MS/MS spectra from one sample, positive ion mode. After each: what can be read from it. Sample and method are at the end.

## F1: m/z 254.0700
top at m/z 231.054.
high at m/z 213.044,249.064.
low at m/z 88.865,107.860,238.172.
Likely metal adduct ion. (p = 0.73). RT 2.7 min.

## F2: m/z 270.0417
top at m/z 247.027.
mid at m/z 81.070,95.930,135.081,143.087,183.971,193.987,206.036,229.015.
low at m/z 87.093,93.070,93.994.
Small ions: 81.070 C6H9+. RT 2.7 min.

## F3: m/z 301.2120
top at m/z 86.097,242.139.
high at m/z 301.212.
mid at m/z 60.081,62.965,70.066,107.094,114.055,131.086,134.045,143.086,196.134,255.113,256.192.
Tentative composition C15H29N2O4+. (p = 0.66). RT 2.7 min.
Peak formulas, by exact mass: 301.212 C15H29N2O4+ (precursor) | 242.139 C12H20NO4+ (loss of C3H9N) | 196.134 C11H18NO2+ | 143.086 C11H11+ | 134.045 C4H8NO4+ | 131.086 C10H11+ | 114.055 C5H8NO2+ | 86.097 C5H12N+ | 70.066 C4H8N+ | 60.081 C3H10N+

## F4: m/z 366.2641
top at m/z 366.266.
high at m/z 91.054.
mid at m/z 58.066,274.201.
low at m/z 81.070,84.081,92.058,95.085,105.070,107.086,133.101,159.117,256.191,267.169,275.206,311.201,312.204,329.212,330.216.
Tentative composition C21H36NO4+. (p = 0.89). RT 2.7 min.
Peak formulas, by exact mass: 366.266 C21H36NO4+ (precursor) | 274.201 C14H28NO4+ (loss of C7H8) | 256.191 C14H26NO3+ | 159.117 C12H15+ | 133.101 C10H13+ | 91.054 C7H7+ | 81.070 C6H9+ | 58.066 C3H8N+

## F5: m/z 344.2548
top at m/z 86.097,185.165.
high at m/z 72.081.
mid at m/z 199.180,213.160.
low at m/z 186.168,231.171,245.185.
Tentatively Val-Leu-Ile, CCC(C)C(NC(=O)C(CC(C)C)NC(=O)C(N)C(C)C)C(=O)O or a related isomer (C17H33N3O4, [M+H]+). Likely class: Polypeptides. (p = 0.52). RT 2.8 min.
Peak formulas, by exact mass: 213.160 C11H21N2O2+ | 199.180 C11H23N2O+ | 185.165 C10H21N2O+ | 86.097 C5H12N+ | 72.081 C4H10N+
Chance of each structure for C17H33N3O4 [M+H]+: Val-Ile-Ile, CCC(C)C(NC(=O)C(NC(=O)C(N)C(C)C)C(C)CC)C(=O)O (6%) | Val-Ile-Leu, CCC(C)C(NC(=O)C(N)C(C)C)C(=O)NC(CC(C)C)C(=O)O (4%) | Val-Leu-Ile, CCC(C)C(NC(=O)C(CC(C)C)NC(=O)C(N)C(C)C)C(=O)O (3%) | something else (87%)

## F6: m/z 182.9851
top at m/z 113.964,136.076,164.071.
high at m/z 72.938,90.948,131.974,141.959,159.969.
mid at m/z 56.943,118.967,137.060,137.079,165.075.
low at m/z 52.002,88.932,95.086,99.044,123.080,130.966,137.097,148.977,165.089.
Likely iron adduct ion: FeC5H7N2O2+. This scan alone may not settle the call. (p = 0.92). RT 2.8 min.

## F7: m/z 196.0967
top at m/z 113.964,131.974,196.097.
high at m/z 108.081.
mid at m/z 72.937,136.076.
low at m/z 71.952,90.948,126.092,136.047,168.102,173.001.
The ion is C10H14NO3+. This scan alone may not settle the call. Some main peaks are unassigned, so the spectrum may be mixed. RT 2.8 min.

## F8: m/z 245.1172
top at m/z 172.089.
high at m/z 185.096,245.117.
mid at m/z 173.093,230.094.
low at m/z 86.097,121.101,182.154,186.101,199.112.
Likely formula C15H16O3 ([M+H]+, ion C15H17O3+). (p = 0.90). RT 2.8 min.
Peak formulas, by exact mass: 245.117 C15H17O3+ (precursor) | 185.096 C13H13O+ (loss of C2H4O2) | 172.089 C12H12O+•

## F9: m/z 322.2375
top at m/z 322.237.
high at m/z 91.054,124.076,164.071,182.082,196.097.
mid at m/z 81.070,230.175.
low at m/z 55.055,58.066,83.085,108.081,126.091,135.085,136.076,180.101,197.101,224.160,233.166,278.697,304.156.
Likely formula C19H32NO3 ([M]+, ion C19H32NO3+). (p = 0.72). RT 2.8 min.
Peak formulas, by exact mass: 322.237 C19H32NO3+ (precursor) | 230.175 C12H24NO3+ (loss of C7H8) | 196.097 C10H14NO3+ | 182.082 C9H12NO3+ | 180.101 C10H14NO2+ | 164.071 C9H10NO2+ | 136.076 C8H10NO+ | 126.091 C7H12NO+ | 124.076 C7H10NO+ | 108.081 C7H10N+ | 91.054 C7H7+ | 83.085 C6H11+ | 81.070 C6H9+ | 58.066 C3H8N+ | 55.055 C4H7+
Chance of each structure for C19H32NO3 [M]+: C[N+](C)(CCCCCCCCC(O)C(=O)O)Cc1ccccc1 (in silico) (20%) | something else (80%)

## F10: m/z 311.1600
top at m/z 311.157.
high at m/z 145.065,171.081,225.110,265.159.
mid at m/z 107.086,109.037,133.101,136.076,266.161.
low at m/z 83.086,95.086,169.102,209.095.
Small ions: 169.102 C13H13+, 136.076 C8H10NO+, 133.101 C10H13+, 107.086 C8H11+, 95.086 C7H11+, 83.086 C6H11+. Possible markers: 136.076 (tyrosine immonium). RT 2.8 min.

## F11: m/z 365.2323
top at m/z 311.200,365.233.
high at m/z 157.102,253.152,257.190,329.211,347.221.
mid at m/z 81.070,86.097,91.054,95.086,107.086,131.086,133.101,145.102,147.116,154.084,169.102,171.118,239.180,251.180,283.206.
The ion is C21H33O5+. This scan alone may not settle the call. (p = 0.97). RT 2.9 min.
Peak formulas, by exact mass: 365.233 C21H33O5+ (precursor) | 347.221 C21H31O4+ (loss of H2O) | 329.211 C21H29O3+ (loss of 2 H2O) | 311.200 C21H27O2+ (loss of 3 H2O) | 283.206 C20H27O+ (loss of CH6O4) | 257.190 C18H25O+ | 251.180 C19H23+ | 239.180 C18H23+ | 171.118 C13H15+ | 169.102 C13H13+ | 157.102 C12H13+ | 145.102 C11H13+ | 133.101 C10H13+ | 131.086 C10H11+ | 107.086 C8H11+ | 95.086 C7H11+ | 91.054 C7H7+ | 81.070 C6H9+
Chance of each structure for C21H32O5 [M+H]+: 3a,11b,21-Trihydroxy-20-oxo-5b-pregnan-18-al, CC12CCC(O)CC1CCC1C2C(O)CC2(C=O)C(C(=O)CO)CCC12 (34%) | Tetrahydrocortisone, CC12CCC(O)CC1CCC1C2C(=O)CC2(C)C1CCC2(O)C(=O)CO (17%) | something else (49%)

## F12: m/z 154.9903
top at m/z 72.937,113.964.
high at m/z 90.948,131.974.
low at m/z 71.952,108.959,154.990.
Likely inorganic or metal-containing ion. (p = 0.80). RT 2.9 min.

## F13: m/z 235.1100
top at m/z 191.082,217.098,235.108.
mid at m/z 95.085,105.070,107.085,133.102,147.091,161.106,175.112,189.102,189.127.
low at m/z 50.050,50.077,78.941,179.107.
Likely formula C12H14N2O3 ([M+H]+, ion C12H15N2O3+). (p = 0.84). RT 2.9 min.
Peak formulas, by exact mass: 235.108 C12H15N2O3+ (precursor) | 217.098 C12H13N2O2+ (loss of H2O) | 191.082 C10H11N2O2+ (loss of C2H4O) | 189.102 C11H13N2O+ (loss of CH2O2) | 179.107 C11H15O2+ (loss of CN2O) | 147.091 C9H11N2+ (loss of C3H4O3) | 133.102 C10H13+ | 107.085 C8H11+ | 105.070 C8H9+ | 95.085 C7H11+

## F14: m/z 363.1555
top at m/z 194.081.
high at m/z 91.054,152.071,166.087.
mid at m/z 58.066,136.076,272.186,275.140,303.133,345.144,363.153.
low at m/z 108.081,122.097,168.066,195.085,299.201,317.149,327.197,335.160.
Tentative composition C18H23N2O6+. (p = 0.50). RT 2.9 min.
Peak formulas, by exact mass: 363.153 C18H23N2O6+ (precursor) | 345.144 C18H21N2O5+ (loss of H2O) | 335.160 C17H23N2O5+ (loss of CO) | 303.133 C16H19N2O4+ (loss of C2H4O2) | 275.140 C15H19N2O3+ (loss of C3H4O3) | 194.081 C10H12NO3+ | 166.087 C9H12NO2+ | 152.071 C8H10NO2+ | 136.076 C8H10NO+ | 91.054 C7H7+ | 58.066 C3H8N+

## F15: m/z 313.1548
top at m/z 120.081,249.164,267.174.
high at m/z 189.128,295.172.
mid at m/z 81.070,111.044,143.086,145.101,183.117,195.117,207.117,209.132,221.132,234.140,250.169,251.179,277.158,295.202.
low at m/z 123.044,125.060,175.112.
[M+H]+ of C18H20N2O3; probably Phe-Phe, NC(Cc1ccccc1)C(=O)NC(Cc1ccccc1)C(=O)O or a near isomer. RT 2.9 min.

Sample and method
Organism: Rattus norvegicus
MS platform: Q Exactive
Preparation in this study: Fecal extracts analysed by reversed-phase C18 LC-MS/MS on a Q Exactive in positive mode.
Setting: chronic disruption of rhythms
Treatment: prebiotic diet
Material: feces
Project: ONR Primary - Rat - fecal
Accession: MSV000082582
